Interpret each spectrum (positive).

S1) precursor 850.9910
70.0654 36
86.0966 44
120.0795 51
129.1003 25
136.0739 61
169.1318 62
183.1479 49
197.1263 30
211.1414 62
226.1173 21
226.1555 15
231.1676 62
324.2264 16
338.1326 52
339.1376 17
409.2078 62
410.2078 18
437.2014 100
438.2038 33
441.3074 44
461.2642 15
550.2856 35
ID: Fragments with one fitting formula: 120.0795 C8H10N+, 86.0966 C5H12N+, 70.0654 C4H8N+. Commonly read as 120.0795 (phenylalanine immonium), 86.0966 (leucine or isoleucine immonium), 70.0654 (proline immonium), though other structures fit. Formula: undetermined. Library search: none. RT 5.1 min.

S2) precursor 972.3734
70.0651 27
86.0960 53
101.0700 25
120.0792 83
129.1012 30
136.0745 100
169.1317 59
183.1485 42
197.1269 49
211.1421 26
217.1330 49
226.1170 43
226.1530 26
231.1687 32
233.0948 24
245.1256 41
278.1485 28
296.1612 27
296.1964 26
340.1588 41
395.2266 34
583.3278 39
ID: Fragments with one fitting formula: 101.0700 C4H9N2O+, 86.0960 C5H12N+, 70.0651 C4H8N+. Commonly read as 86.0960 (leucine or isoleucine immonium), 70.0651 (proline immonium), though other structures fit. Formula: undetermined. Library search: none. RT 5.3 min.

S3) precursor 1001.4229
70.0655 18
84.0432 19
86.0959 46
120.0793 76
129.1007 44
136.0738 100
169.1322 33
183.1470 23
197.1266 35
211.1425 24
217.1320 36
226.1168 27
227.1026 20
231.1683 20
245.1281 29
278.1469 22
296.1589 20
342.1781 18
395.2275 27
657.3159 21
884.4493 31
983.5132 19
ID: Fragments with one fitting formula: 86.0959 C5H12N+, 70.0655 C4H8N+. Commonly read as 86.0959 (leucine or isoleucine immonium), 70.0655 (proline immonium), though other structures fit. Formula: undetermined. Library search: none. RT 5.2 min.

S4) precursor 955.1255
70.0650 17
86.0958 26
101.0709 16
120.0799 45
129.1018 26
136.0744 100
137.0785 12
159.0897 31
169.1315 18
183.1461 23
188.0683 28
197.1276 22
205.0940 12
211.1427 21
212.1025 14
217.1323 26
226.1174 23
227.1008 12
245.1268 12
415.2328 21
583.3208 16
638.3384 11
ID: Fragments with one fitting formula: 120.0799 C8H10N+, 101.0709 C4H9N2O+, 86.0958 C5H12N+, 70.0650 C4H8N+. Commonly read as 120.0799 (phenylalanine immonium), 86.0958 (leucine or isoleucine immonium), 70.0650 (proline immonium), though other structures fit. Formula: undetermined. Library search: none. RT 5.2 min.

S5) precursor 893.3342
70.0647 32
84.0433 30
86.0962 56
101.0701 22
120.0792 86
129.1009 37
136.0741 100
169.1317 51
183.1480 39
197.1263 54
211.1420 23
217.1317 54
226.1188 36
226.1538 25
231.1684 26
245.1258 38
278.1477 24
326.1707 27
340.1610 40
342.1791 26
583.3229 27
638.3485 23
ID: Fragments with one fitting formula: 101.0701 C4H9N2O+, 86.0962 C5H12N+, 84.0433 C4H6NO+, 70.0647 C4H8N+. Commonly read as 86.0962 (leucine or isoleucine immonium), 84.0433 (glutamate or glutamine fragment), 70.0647 (proline immonium), though other structures fit. Formula: undetermined. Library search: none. RT 5.2 min.

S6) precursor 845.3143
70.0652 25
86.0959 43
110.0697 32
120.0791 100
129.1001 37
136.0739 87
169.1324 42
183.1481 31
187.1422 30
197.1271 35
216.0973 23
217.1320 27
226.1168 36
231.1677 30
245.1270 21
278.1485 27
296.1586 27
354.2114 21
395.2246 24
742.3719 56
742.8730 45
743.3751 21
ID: Fragments with one fitting formula: 86.0959 C5H12N+, 70.0652 C4H8N+. Commonly read as 86.0959 (leucine or isoleucine immonium), 70.0652 (proline immonium), though other structures fit. Formula: undetermined. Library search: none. RT 5.3 min.

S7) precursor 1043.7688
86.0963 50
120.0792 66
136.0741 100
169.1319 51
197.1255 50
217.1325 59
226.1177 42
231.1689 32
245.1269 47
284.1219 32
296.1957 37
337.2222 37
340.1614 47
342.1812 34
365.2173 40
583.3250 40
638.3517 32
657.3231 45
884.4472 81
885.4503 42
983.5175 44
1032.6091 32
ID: Fragments with one fitting formula: 86.0963 C5H12N+. Commonly read as 86.0963 (leucine or isoleucine immonium), though other structures fit. Formula: undetermined. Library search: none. RT 5.3 min.

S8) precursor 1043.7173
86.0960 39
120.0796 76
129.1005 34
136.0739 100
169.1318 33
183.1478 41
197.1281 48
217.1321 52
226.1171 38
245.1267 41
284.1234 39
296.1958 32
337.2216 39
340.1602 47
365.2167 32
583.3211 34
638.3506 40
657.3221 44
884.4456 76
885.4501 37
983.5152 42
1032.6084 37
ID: Fragments with one fitting formula: 120.0796 C8H10N+, 86.0960 C5H12N+. Commonly read as 120.0796 (phenylalanine immonium), 86.0960 (leucine or isoleucine immonium), though other structures fit. Formula: undetermined. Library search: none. RT 5.3 min.

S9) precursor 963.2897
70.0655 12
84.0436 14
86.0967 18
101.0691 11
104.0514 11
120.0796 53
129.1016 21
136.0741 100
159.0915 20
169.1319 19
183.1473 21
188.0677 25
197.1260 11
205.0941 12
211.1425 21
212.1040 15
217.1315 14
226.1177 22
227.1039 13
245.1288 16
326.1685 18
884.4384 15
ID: Fragments with one fitting formula: 120.0796 C8H10N+, 101.0691 C4H9N2O+, 86.0967 C5H12N+, 84.0436 C4H6NO+, 70.0655 C4H8N+. Commonly read as 120.0796 (phenylalanine immonium), 86.0967 (leucine or isoleucine immonium), though other structures fit. Formula: undetermined. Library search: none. RT 5.1 min.

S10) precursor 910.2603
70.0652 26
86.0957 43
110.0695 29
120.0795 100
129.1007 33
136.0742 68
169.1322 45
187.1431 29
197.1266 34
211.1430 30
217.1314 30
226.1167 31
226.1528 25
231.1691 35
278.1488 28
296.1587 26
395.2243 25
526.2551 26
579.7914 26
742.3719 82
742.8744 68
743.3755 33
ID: Fragments with one fitting formula: 120.0795 C8H10N+, 86.0957 C5H12N+, 70.0652 C4H8N+. Commonly read as 120.0795 (phenylalanine immonium), 86.0957 (leucine or isoleucine immonium), 70.0652 (proline immonium), though other structures fit. Formula: undetermined. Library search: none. RT 5.2 min.

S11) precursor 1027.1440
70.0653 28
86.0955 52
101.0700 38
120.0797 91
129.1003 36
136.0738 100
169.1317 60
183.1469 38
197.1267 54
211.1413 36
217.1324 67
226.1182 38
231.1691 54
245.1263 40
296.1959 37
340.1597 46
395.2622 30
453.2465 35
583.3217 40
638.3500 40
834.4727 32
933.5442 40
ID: Fragments with one fitting formula: 120.0797 C8H10N+, 101.0700 C4H9N2O+, 86.0955 C5H12N+, 70.0653 C4H8N+. Commonly read as 120.0797 (phenylalanine immonium), 86.0955 (leucine or isoleucine immonium), 70.0653 (proline immonium), though other structures fit. Formula: undetermined. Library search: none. RT 5.3 min.

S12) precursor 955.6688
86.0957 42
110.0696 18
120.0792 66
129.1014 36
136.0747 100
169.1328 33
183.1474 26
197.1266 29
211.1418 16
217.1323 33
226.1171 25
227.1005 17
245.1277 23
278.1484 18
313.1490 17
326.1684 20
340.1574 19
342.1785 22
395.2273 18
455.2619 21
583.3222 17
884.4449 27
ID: Fragments with one fitting formula: 86.0957 C5H12N+. Commonly read as 86.0957 (leucine or isoleucine immonium), though other structures fit. Formula: undetermined. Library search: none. RT 5.2 min.

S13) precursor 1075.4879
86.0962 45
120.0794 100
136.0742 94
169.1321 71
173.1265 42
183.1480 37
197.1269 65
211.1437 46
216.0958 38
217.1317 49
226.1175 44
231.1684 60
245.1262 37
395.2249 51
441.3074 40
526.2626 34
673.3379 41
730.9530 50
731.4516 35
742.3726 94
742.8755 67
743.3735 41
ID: Fragments with one fitting formula: 120.0794 C8H10N+, 86.0962 C5H12N+. Commonly read as 120.0794 (phenylalanine immonium), 86.0962 (leucine or isoleucine immonium), though other structures fit. Formula: undetermined. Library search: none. RT 5.3 min.

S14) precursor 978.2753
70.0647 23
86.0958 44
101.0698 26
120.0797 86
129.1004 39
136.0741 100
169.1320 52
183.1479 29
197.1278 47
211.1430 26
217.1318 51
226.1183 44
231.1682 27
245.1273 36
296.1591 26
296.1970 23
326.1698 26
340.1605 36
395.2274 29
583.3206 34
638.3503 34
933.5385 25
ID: Fragments with one fitting formula: 120.0797 C8H10N+, 101.0698 C4H9N2O+, 86.0958 C5H12N+, 70.0647 C4H8N+. Commonly read as 120.0797 (phenylalanine immonium), 86.0958 (leucine or isoleucine immonium), 70.0647 (proline immonium), though other structures fit. Formula: undetermined. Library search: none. RT 5.2 min.

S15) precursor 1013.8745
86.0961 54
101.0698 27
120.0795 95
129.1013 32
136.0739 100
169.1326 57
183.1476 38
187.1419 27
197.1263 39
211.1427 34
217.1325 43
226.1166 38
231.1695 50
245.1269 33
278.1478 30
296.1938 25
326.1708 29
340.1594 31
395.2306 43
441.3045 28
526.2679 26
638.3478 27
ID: Fragments with one fitting formula: 120.0795 C8H10N+, 101.0698 C4H9N2O+, 86.0961 C5H12N+. Commonly read as 120.0795 (phenylalanine immonium), 86.0961 (leucine or isoleucine immonium), though other structures fit. Formula: undetermined. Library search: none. RT 5.3 min.

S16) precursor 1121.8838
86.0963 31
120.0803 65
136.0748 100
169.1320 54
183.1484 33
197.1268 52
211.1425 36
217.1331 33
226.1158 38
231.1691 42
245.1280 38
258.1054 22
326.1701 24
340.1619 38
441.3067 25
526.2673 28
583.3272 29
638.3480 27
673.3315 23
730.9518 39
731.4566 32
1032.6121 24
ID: Fragments with one fitting formula: 120.0803 C8H10N+, 86.0963 C5H12N+. Commonly read as 120.0803 (phenylalanine immonium), 86.0963 (leucine or isoleucine immonium), though other structures fit. Formula: undetermined. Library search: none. RT 5.2 min.

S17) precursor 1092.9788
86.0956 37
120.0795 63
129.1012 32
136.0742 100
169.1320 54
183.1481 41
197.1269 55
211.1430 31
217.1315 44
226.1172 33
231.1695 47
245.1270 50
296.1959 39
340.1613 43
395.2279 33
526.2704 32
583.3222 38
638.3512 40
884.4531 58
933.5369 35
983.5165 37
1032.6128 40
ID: Fragments with one fitting formula: 120.0795 C8H10N+, 86.0956 C5H12N+. Commonly read as 120.0795 (phenylalanine immonium), 86.0956 (leucine or isoleucine immonium), though other structures fit. Formula: undetermined. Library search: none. RT 5.2 min.

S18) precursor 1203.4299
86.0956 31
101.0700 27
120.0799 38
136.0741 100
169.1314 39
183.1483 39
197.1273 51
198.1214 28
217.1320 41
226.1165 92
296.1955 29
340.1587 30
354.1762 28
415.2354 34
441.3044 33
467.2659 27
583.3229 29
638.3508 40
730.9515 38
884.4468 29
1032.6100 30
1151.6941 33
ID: Fragments with one fitting formula: 120.0799 C8H10N+, 101.0700 C4H9N2O+, 86.0956 C5H12N+. Commonly read as 120.0799 (phenylalanine immonium), 86.0956 (leucine or isoleucine immonium), though other structures fit. Formula: undetermined. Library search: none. RT 5.2 min.

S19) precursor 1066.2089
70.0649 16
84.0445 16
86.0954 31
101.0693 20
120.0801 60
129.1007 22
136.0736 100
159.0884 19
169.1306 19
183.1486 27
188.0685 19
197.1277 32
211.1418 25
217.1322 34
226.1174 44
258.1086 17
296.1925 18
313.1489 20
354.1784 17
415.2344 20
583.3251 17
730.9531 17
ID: Fragments with one fitting formula: 120.0801 C8H10N+, 101.0693 C4H9N2O+, 86.0954 C5H12N+, 84.0445 C4H6NO+, 70.0649 C4H8N+. Commonly read as 120.0801 (phenylalanine immonium), 86.0954 (leucine or isoleucine immonium), 84.0445 (glutamate or glutamine fragment), though other structures fit. Formula: undetermined. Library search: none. RT 5.2 min.

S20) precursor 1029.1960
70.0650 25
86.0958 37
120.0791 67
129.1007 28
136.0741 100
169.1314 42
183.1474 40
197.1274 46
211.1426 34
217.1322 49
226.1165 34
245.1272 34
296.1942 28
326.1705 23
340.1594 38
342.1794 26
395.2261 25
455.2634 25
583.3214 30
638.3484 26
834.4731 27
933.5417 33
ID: Fragments with one fitting formula: 86.0958 C5H12N+, 70.0650 C4H8N+. Commonly read as 86.0958 (leucine or isoleucine immonium), 70.0650 (proline immonium), though other structures fit. Formula: undetermined. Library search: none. RT 5.2 min.

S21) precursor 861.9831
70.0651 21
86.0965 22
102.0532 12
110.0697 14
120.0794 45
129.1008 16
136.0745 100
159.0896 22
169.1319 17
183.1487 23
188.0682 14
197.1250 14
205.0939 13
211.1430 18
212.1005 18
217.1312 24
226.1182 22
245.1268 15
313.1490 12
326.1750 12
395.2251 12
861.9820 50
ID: Fragments with one fitting formula: 102.0532 C4H8NO2+, 86.0965 C5H12N+, 70.0651 C4H8N+. Commonly read as 86.0965 (leucine or isoleucine immonium), 70.0651 (proline immonium), though other structures fit. Formula: undetermined. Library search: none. RT 5.1 min.

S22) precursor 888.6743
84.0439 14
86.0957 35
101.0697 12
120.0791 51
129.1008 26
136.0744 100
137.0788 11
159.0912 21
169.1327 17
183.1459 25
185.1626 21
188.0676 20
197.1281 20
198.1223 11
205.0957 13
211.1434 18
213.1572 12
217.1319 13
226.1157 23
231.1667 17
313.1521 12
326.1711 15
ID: Fragments with one fitting formula: 101.0697 C4H9N2O+, 86.0957 C5H12N+, 84.0439 C4H6NO+. Commonly read as 86.0957 (leucine or isoleucine immonium), though other structures fit. Formula: undetermined. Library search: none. RT 5.1 min.

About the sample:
Source given for the study: food metagenome
Mass spectrometer: maXis
Extract: ethanol-water (19:1)
Method: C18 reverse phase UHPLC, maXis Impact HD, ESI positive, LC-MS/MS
Material: Bechamel Lasagna
Food source: complex
Data set: GFOP - Food - Italy - Italy plate1
